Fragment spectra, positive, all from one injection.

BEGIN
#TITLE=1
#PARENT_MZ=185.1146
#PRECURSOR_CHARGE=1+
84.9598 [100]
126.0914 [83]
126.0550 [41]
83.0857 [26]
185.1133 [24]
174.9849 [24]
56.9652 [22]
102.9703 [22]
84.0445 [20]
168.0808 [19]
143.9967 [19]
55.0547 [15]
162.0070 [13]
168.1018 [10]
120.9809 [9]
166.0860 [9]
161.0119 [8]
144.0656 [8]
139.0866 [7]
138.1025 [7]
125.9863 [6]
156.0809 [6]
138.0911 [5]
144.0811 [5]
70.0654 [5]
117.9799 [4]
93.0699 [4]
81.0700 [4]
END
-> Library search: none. Formula: undetermined. Fragments with one fitting formula: 139.0866 C7H11N2O+, 138.1025 C7H12N3+, 126.0914 C7H12NO+, 126.0550 C6H8NO2+. RT = 1.7 min

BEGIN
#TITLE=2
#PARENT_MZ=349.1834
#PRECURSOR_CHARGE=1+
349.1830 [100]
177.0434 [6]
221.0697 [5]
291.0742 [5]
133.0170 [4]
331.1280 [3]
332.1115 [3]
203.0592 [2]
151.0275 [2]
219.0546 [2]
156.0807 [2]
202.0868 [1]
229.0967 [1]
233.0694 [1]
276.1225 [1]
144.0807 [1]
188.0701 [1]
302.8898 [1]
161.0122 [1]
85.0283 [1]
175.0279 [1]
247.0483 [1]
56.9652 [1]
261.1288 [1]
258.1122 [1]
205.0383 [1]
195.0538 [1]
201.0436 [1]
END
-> Ion formula C14H30NaO8+; adduct and structure open. This scan alone may not settle the call. RT = 1.7 min

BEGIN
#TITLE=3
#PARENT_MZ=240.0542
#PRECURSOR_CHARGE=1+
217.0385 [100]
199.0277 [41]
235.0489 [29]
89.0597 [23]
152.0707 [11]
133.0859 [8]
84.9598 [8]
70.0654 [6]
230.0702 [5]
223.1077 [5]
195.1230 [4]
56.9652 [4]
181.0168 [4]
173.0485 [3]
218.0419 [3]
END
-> Likely metal adduct ion. RT = 1.7 min

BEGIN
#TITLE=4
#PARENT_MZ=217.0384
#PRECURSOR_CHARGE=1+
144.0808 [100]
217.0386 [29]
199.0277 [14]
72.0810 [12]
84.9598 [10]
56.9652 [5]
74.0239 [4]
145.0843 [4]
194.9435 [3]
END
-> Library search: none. Formula: undetermined. Mass differences fit H2O to 199.0277. RT = 1.7 min

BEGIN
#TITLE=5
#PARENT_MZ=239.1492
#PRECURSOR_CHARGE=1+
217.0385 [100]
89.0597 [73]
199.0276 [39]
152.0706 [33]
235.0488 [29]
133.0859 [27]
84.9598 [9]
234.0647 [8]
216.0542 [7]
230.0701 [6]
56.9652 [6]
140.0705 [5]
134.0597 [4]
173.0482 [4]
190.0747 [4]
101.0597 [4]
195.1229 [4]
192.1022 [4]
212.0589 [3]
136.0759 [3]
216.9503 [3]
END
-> Ion formula C10H23O6+; adduct and structure open. Much of the strong signal is not assigned to this ion. RT = 1.7 min

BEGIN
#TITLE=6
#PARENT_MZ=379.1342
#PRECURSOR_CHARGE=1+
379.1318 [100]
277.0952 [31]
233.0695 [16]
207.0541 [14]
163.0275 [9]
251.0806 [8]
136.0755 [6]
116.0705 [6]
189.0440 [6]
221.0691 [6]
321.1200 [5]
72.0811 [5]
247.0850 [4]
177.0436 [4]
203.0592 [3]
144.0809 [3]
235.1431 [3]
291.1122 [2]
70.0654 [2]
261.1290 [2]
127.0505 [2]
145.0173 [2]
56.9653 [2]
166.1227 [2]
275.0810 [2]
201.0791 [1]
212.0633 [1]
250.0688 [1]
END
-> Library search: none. Formula: undetermined. Fragments with one fitting formula: 166.1227 C10H16NO+, 144.0809 C10H10N+, 116.0705 C5H10NO2+, 72.0811 C4H10N+, 70.0654 C4H8N+. RT = 1.7 min

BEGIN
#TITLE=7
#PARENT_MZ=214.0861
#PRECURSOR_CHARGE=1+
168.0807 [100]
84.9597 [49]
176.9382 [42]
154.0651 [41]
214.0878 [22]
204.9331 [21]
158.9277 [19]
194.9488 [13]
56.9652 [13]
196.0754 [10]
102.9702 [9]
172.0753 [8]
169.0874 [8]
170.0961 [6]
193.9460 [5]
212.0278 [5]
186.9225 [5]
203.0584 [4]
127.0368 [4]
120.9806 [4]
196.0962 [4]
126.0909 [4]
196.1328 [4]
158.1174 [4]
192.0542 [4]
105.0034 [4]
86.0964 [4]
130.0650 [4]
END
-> Ion formula C13H12NO2+; adduct and structure open. RT = 1.7 min

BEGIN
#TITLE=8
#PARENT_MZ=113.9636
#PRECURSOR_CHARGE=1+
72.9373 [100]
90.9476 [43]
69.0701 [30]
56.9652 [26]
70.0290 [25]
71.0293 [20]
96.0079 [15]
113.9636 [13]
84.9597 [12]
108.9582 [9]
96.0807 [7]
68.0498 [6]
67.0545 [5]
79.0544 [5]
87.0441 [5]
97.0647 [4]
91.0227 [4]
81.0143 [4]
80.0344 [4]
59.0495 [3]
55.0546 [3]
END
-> Probably not a sample metabolite as such: iron adduct ion, FeC2H4NO+. RT = 1.8 min

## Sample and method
Organism: Homo sapiens
Instrument: Q Exactive
Study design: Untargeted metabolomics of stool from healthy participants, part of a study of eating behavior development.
Method: C18 RP-UHPLC, Q Exactive, positive mode
Material: stool
Extract: ethanol-water (9:1)
Clinical group: healthy
Study: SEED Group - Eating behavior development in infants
Tags: Metabolomics
Accession: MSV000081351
